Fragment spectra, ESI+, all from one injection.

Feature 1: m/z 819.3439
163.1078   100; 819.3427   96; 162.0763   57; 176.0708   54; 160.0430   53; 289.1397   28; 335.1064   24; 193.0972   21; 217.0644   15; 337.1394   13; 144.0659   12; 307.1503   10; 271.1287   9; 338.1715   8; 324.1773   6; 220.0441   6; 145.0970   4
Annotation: Fragments with one fitting formula: 163.1078 C6H15N2O3+, 162.0763 C6H12NO4+, 144.0659 C6H10NO3+. Elutes at 67 s.

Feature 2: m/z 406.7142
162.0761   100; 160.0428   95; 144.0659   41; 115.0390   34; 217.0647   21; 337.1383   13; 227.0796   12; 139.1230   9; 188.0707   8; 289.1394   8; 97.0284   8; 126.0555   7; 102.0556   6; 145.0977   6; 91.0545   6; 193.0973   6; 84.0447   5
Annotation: Fragments with one fitting formula: 162.0761 C6H12NO4+, 145.0977 C6H13N2O2+, 144.0659 C6H10NO3+, 139.1230 C8H15N2+, 115.0390 C5H7O3+, 97.0284 C5H5O2+, 91.0545 C7H7+, 84.0447 C4H6NO+. Elutes at 71 s.

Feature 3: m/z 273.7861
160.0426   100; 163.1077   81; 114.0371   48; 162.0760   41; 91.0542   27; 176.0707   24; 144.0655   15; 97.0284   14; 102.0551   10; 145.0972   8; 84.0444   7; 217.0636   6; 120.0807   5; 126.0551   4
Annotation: No confident match or formula. Elutes at 78 s.

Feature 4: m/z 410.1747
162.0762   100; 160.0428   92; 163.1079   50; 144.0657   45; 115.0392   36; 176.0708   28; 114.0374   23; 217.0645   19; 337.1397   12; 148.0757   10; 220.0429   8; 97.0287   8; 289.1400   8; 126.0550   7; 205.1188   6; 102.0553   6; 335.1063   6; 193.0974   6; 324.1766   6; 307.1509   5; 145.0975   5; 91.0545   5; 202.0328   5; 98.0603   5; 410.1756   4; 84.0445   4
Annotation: Likely magnesium adduct ion: MgC17H31O8Na+. (p = 0.53). Elutes at 79 s.

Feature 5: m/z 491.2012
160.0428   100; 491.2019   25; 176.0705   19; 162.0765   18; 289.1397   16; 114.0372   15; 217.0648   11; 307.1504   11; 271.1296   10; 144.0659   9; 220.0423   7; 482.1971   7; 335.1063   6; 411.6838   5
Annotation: Fragments with one fitting formula: 162.0765 C6H12NO4+, 144.0659 C6H10NO3+. Elutes at 79 s.

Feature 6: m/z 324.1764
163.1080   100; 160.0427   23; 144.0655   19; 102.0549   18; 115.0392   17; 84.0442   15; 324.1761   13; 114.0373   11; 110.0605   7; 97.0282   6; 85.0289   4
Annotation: Likely formula C12H25N3O7 ([M+H]+, ion C12H26N3O7+). (p = 0.94). Elutes at 82 s.
Annotated peaks: 324.1761 C12H26N3O7+ (precursor) | 163.1080 C6H15N2O3+ | 144.0655 C6H10NO3+ | 115.0392 C5H7O3+ | 110.0605 C6H8NO+ | 102.0549 C4H8NO2+ | 97.0282 C5H5O2+ | 85.0289 C4H5O2+ | 84.0442 C4H6NO+
Structure candidates for C12H25N3O7 [M+H]+, most likely first: 4-O-(6-Amino-6-deoxy-glucopyranosyl)-2-deoxy-streptamine, NCC1OC(OC2C(N)CC(N)C(O)C2O)C(O)C(O)C1O: 27% | Paromamine, NC1CC(N)C(OC2OC(CO)C(O)C(O)C2N)C(O)C1O: 21% | Tobramycin, fragment AB or degraded, NC1CC(N)C(OC2OC(CO)C(O)C(N)C2O)C(O)C1O: 10% | other: 42%

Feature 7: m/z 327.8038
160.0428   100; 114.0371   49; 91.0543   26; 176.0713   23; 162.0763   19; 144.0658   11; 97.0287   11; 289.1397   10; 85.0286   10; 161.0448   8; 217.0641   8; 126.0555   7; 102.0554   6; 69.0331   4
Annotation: Fragments with one fitting formula: 126.0555 C6H8NO2+, 102.0554 C4H8NO2+, 97.0287 C5H5O2+, 91.0543 C7H7+, 85.0286 C4H5O2+. Commonly read as 91.0543 (benzyl or tropylium), though other structures fit. Elutes at 110 s.

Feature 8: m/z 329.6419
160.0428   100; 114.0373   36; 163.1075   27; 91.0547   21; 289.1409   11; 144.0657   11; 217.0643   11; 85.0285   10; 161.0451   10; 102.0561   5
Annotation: Fragments with one fitting formula: 91.0547 C7H7+, 85.0285 C4H5O2+. Commonly read as 91.0547 (benzyl or tropylium), though other structures fit. Elutes at 118 s.

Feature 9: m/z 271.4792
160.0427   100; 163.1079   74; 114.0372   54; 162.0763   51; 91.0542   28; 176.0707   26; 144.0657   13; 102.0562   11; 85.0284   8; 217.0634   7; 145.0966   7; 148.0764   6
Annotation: Unknown. Elutes at 127 s.

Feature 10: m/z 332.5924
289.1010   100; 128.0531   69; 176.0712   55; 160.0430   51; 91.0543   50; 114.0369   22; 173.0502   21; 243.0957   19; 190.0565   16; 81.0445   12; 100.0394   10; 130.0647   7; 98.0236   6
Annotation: Fragments with one fitting formula: 100.0394 C4H6NO2+, 98.0236 C4H4NO2+, 91.0543 C7H7+, 81.0445 C4H5N2+. Commonly read as 91.0543 (benzyl or tropylium), though other structures fit. Elutes at 190 s.

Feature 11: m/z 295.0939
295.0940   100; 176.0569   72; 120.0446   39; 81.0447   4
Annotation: The ion is C14H11N6O2+. (p = 0.97). Elutes at 211 s.
Annotated peaks: 295.0940 C14H11N6O2+ (precursor) | 176.0569 C7H6N5O+ | 120.0446 C7H6NO+ | 81.0447 C4H5N2+
Structure candidates for C14H12N6O3 [M+H-H2O]+, most likely first: Pteroic acid, Nc1nc(O)c2nc(CNc3ccc(C(=O)O)cc3)cnc2n1: 30% | other: 70%

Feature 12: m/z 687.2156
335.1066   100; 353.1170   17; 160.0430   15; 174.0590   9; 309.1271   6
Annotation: Tentatively CC1(C)SC(C(NC(=O)Cc2ccccc2)C(=O)N2C(C(NC(=O)Cc3ccccc3)C(=O)O)SC(C)(C)C2C(=O)O)NC1C(=O)O or a related isomer (C32H38N4O9S2, [M+H]+). This scan alone may not settle the call. (p = 0.58). Elutes at 230 s.
Annotated peaks: 174.0590 C7H12NO2S+ | 160.0430 C6H10NO2S+
Structure candidates for C32H38N4O9S2 [M+H]+, most likely first: CC1(C)SC(C(NC(=O)Cc2ccccc2)C(=O)N2C(C(NC(=O)Cc3ccccc3)C(=O)O)SC(C)(C)C2C(=O)O)NC1C(=O)O: 58% | other: 42%

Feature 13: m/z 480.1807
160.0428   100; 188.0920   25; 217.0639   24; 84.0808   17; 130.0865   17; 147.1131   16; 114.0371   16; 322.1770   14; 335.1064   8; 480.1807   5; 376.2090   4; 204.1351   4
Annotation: Fragments with one fitting formula: 147.1131 C6H15N2O2+, 130.0865 C6H12NO2+, 84.0808 C5H10N+. Commonly read as 84.0808 (lysine or pipecolate immonium), though other structures fit. Elutes at 243 s.

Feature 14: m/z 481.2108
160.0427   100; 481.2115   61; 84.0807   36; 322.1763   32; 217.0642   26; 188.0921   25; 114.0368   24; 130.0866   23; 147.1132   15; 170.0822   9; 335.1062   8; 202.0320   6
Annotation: [M+H]+ of C22H32N4O6S; best candidate, uncertain: penicilloyl polylysine, CC1(C)SC(C(NC(=O)Cc2ccccc2)C(=O)NCCCCC(N)C(=O)O)NC1C(=O)O. (p = 0.59). Elutes at 244 s.
Annotated peaks: 481.2115 C22H33N4O6S+ (precursor) | 335.1062 C16H19N2O4S+ | 322.1763 C16H24N3O4+ | 202.0320 C11H8NOS+ | 188.0921 C8H14NO4+ | 170.0822 C8H12NO3+ | 160.0427 C6H10NO2S+ | 147.1132 C6H15N2O2+ | 130.0866 C6H12NO2+ | 114.0368 C5H8NS+ | 84.0807 C5H10N+
Structure candidates for C22H32N4O6S [M+H]+, most likely first: penicilloyl polylysine, CC1(C)SC(C(NC(=O)Cc2ccccc2)C(=O)NCCCCC(N)C(=O)O)NC1C(=O)O: 59% | other: 41%

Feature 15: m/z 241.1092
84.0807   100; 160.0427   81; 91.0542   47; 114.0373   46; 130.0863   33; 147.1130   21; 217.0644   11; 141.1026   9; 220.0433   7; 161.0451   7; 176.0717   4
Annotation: Fragments with one fitting formula: 141.1026 C7H13N2O+, 91.0542 C7H7+, 84.0807 C5H10N+. Commonly read as 91.0542 (benzyl or tropylium), 84.0807 (lysine or pipecolate immonium), though other structures fit. Elutes at 255 s.

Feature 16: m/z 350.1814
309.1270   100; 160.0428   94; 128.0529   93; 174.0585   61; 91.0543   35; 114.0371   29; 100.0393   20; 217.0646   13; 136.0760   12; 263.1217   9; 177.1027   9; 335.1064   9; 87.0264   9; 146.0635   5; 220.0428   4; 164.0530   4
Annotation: Fragments with one fitting formula: 136.0760 C8H10NO+, 100.0393 C4H6NO2+, 91.0543 C7H7+. Commonly read as 91.0543 (benzyl or tropylium), though other structures fit. Elutes at 259 s.

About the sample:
Source: Mus musculus
MS platform: impact II
Preparation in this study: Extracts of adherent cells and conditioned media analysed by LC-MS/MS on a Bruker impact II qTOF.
Strain: LA-4
Time: 0 h post exposure
Material: conditioned medium
Project: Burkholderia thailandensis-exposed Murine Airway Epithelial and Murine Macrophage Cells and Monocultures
